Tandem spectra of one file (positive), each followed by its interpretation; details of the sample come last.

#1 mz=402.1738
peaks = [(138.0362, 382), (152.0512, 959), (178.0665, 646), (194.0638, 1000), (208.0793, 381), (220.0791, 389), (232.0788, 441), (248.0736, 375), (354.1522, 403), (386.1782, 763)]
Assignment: Best ion formula, uncertain: C22H28NO4S+. Estimated probability 0.64. Retention 3.6 min.
Ranked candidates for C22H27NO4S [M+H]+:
CCc1ccc(OC(C)C(=O)Nc2sc3c(c2C(=O)OC)CCC(C)C3)cc1 0.38
none of these 0.62

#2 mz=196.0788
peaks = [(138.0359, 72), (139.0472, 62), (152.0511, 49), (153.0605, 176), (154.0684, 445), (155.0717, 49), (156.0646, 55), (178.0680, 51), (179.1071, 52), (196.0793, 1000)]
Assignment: Neutral losses: H2O to 178.0680, C2H2O to 154.0684. C10H14NOS+; most likely C10H13NOS as [M+H]+. No structure assigned. Estimated probability 0.77. Retention 3.0 min.

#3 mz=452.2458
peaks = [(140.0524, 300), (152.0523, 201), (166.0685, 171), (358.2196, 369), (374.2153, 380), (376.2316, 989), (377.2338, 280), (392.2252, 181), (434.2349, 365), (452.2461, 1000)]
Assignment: Neutral losses: H2O to 434.2349, C2H4O2 to 392.2252. Formula: undetermined. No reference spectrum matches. Retention 2.9 min.

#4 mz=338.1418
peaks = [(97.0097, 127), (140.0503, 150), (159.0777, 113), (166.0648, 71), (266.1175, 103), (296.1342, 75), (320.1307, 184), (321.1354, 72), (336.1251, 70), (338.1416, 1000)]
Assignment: Neutral losses: H2O to 320.1307. Formula: undetermined. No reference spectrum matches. Retention 2.7 min.

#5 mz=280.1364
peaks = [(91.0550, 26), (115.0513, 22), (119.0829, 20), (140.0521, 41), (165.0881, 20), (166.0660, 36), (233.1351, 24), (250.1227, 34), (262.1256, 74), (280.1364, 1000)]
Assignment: Neutral losses: H2O to 262.1256. Fragments with one fitting formula: 91.0550 C7H7+. Possible markers: 91.0550 (benzyl or tropylium). Candidate ion formulas, none certain: C15H22NO2S+ 0.82. If right, neutral C15H21NO2S, [M+H]+. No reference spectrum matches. Retention 2.7 min.

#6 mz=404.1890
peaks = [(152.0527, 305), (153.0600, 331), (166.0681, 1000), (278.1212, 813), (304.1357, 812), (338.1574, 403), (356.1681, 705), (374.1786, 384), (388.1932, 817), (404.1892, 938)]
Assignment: Neutral losses: CH2O to 374.1786. Best ion formula, uncertain: C22H30NO4S+. This scan alone may not settle the call. Estimated probability 0.68. Retention 3.1 min.

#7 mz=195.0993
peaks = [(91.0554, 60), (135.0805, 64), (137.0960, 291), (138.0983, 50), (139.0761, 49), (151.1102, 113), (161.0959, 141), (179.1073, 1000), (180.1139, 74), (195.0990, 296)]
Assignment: Neutral losses: CO2 to 151.1102. The ion is C9H16NaO3+. This scan alone may not settle the call. Some main peaks are unassigned, so the spectrum may be mixed. Retention 2.9 min.

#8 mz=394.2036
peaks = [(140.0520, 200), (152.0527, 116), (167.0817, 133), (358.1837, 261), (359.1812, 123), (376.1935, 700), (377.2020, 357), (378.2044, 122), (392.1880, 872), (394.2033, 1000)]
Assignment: Neutral losses: H2O to 376.1935, 2 H2O to 358.1837. Candidate ion formulas, none certain: C21H32NO4S+ 0.16. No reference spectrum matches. Retention 2.7 min.

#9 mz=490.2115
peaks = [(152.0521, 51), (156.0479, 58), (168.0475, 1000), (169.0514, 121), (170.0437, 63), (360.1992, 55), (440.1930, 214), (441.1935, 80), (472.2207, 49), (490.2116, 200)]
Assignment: Candidate ion formulas, none certain: C22H36NO9S+ 0.17. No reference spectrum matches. Retention 3.2 min.

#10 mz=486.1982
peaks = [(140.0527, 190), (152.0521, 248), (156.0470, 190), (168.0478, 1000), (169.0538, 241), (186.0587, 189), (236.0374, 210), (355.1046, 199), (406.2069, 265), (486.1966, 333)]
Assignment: Formula: undetermined. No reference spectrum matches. Retention 3.8 min.

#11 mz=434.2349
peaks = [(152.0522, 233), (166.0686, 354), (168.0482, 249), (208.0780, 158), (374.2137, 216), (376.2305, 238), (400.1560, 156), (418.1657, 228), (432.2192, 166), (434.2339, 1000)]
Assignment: Neutral losses: C2H4O2 to 374.2137. Formula: undetermined. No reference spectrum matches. Retention 3.3 min.

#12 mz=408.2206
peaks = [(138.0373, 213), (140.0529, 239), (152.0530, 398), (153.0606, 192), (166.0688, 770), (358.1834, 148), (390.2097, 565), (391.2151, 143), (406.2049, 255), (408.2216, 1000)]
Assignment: Neutral losses: H2O to 390.2097. Peaks explained: 390.2097 C22H32NO3S+, 140.0529 C7H10NS+. C22H34NO4S+; most likely C22H33NO4S as [M+H]+. No structure assigned. Estimated probability 0.72. Retention 3.3 min.

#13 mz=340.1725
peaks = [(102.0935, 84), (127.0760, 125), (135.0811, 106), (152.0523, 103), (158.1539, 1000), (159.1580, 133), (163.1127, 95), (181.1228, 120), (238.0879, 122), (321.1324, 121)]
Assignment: Fragments with one fitting formula: 163.1127 C11H15O+, 135.0811 C9H11O+, 127.0760 C7H11O2+. Formula: undetermined. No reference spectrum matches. Retention 3.3 min.

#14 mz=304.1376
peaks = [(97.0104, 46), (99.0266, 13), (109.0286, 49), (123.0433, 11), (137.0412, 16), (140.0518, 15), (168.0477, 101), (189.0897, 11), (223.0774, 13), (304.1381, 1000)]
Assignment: Candidate ion formulas, none certain: C17H22NO2S+ 0.24. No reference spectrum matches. Retention 2.9 min.

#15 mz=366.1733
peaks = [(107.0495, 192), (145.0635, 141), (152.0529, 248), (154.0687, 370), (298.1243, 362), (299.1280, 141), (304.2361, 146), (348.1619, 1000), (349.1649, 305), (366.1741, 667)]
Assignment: Neutral losses: H2O to 348.1619. Best ion formula, uncertain: C19H28NO4S+. Estimated probability 0.51. Retention 3.5 min.

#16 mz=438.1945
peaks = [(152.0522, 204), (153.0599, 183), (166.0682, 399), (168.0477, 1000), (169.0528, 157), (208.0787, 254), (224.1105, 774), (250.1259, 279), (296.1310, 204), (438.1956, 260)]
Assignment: Candidate ion formulas, none certain: C22H32NO6S+ 0.71. If right, neutral C22H31NO6S, [M+H]+. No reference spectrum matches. Retention 3.4 min.

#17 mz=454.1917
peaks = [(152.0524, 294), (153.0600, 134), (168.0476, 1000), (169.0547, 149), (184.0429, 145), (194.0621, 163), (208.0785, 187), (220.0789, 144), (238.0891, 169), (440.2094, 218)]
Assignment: Candidate ion formulas, none certain: C22H32NO7S+ 0.14. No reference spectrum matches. Retention 3.1 min.

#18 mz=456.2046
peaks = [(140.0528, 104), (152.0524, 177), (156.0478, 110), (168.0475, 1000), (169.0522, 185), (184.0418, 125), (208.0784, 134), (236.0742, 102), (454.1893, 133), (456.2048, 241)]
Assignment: Candidate ion formulas, none certain: C22H34NO7S+ 0.29. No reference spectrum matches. Retention 3.5 min.

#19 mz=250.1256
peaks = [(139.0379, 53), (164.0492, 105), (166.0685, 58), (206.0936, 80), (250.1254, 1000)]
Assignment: Best ion formula, uncertain: C14H20NOS+. This ion alone may not settle the call. Retention 1.5 min.

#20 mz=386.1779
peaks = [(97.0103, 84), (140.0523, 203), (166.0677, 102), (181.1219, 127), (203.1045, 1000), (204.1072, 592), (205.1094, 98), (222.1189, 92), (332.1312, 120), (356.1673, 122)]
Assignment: Neutral losses: CH2O to 356.1673. Best ion formula, uncertain: C22H28NO3S+. This ion alone may not settle the call. Retention 3.2 min.

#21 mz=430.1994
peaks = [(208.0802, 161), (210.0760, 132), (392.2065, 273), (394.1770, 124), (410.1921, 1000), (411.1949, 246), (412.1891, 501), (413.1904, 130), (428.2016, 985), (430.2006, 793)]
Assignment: Neutral losses: H2O to 412.1891, HF to 410.1921, 2 H2O to 394.1770. Formula: undetermined. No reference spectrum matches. Retention 3.0 min.

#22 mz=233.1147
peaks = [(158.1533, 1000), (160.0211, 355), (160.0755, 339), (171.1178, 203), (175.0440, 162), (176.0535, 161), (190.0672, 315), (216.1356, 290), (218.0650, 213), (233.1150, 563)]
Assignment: Formula: undetermined. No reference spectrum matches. Retention 3.3 min.

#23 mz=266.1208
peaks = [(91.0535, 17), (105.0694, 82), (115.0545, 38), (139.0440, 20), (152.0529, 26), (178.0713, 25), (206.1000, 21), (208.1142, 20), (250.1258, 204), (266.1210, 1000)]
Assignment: Neutral losses: C2H4O2 to 206.1000. Candidate ion formulas, none certain: C14H20NO2S+ 0.58. If right, neutral C14H19NO2S, [M+H]+. Under C14H20NO2S+: fragments: 206.1000 C12H16NS+, 115.0545 C9H7+, 105.0694 C8H9+. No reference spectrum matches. Retention 2.0 min.

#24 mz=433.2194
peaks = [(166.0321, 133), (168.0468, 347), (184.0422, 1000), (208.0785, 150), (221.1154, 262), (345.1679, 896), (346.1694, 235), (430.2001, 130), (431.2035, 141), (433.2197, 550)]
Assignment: Formula: undetermined. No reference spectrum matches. Retention 3.6 min.

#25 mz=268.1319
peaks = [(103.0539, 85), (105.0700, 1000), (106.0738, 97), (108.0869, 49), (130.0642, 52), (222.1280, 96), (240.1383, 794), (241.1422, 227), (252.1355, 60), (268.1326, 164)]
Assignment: Main product ions: 240.1383 C16H18NO+, 222.1280 C16H16N+, 105.0700 C8H9+. C17H18NO2+; most likely C17H17NO2 as [M+H]+. No structure assigned. Estimated probability 0.89. Retention 3.4 min.

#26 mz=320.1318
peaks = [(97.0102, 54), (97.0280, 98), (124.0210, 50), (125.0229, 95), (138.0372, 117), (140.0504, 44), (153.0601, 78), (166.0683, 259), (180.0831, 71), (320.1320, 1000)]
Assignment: Best ion formula, uncertain: C17H22NO3S+. Estimated probability 0.54. Retention 2.8 min.
Ranked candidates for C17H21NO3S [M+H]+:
CCCCOc1c(C(C)Sc2ccccc2NC)c(=O)c1=O 0.18
Cc1nc(CCCCOc2ccccc2)sc1CCC(=O)O 0.03
none of these 0.79

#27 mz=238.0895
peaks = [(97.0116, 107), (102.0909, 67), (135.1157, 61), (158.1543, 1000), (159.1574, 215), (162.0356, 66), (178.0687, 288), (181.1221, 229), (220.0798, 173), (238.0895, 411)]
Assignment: Neutral losses: C2H4O2 to 178.0687. The ion is C12H16NO2S+. This scan alone may not settle the call. Some main peaks are unassigned, so the spectrum may be mixed. Retention 3.3 min.

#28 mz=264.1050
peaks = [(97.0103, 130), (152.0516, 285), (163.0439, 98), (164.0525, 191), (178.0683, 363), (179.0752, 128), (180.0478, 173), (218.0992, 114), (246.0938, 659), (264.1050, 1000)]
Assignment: Neutral losses: H2O to 246.0938, CH2O2 to 218.0992. Best ion formula, uncertain: C14H18NO2S+. Estimated probability 0.65. Retention 3.6 min.

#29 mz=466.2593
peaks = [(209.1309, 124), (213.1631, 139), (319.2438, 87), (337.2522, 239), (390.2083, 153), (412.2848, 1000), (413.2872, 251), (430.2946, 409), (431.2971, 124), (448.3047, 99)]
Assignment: Best ion formula, uncertain: C25H40NO5S+. This spectrum alone may not be enough to confirm it. Some main peaks are unassigned, so the spectrum may be mixed. Retention 3.0 min.

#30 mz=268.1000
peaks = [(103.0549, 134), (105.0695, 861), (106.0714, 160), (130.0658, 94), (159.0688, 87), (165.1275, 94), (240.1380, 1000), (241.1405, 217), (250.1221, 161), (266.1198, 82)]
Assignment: Fragments with one fitting formula: 130.0658 C9H8N+, 105.0695 C8H9+, 103.0549 C8H7+. Formula: undetermined. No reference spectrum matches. Retention 3.4 min.

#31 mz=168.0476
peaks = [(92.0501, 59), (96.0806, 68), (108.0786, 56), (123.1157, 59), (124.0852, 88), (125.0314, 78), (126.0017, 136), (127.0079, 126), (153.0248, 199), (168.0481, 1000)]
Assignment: C8H10NOS+; most likely C8H9NOS as [M+H]+. No structure assigned. Estimated probability 0.73. Retention 3.5 min.
Ranked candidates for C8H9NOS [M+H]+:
2-(2-methylcyclopropyl)-1,3-thiazole-5-carbaldehyde, CC1CC1c1ncc(C=O)s1 0.09
2-(2-methylcyclopropyl)-1,3-thiazole-4-carbaldehyde, CC1CC1c1nc(C=O)cs1 0.04
2-(cyclopropylmethyl)-1,3-thiazole-5-carbaldehyde, O=Cc1cnc(CC2CC2)s1 0.03
none of these 0.84

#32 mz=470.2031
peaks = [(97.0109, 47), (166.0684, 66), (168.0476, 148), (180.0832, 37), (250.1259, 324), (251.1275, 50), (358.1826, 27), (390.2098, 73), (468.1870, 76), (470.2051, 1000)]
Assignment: Candidate ion formulas, none certain: C19H36NO10S+ 0.18. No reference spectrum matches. Retention 3.1 min.

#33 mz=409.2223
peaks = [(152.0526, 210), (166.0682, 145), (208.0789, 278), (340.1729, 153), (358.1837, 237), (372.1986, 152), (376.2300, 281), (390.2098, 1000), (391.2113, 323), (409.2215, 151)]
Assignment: Formula: undetermined. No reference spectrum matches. Retention 3.7 min.

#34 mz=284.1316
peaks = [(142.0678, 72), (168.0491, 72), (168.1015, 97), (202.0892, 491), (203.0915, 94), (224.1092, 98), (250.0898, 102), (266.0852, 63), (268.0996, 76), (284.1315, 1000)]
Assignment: Neutral losses: C2H4O2 to 224.1092. Peaks explained: 250.0898 C13H16NO2S+, 224.1092 C12H18NOS+, 202.0892 C9H16NO2S+, 168.1015 C9H14NO2+. C14H22NO3S+; most likely C14H21NO3S as [M+H]+. No structure assigned. Estimated probability 0.82. Retention 2.8 min.

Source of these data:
Sample origin: Cyanobacteria
MS platform: maXis
Data set: Cyanobacteria Plate 32 33 34
Keywords: cyanobacterial extracts
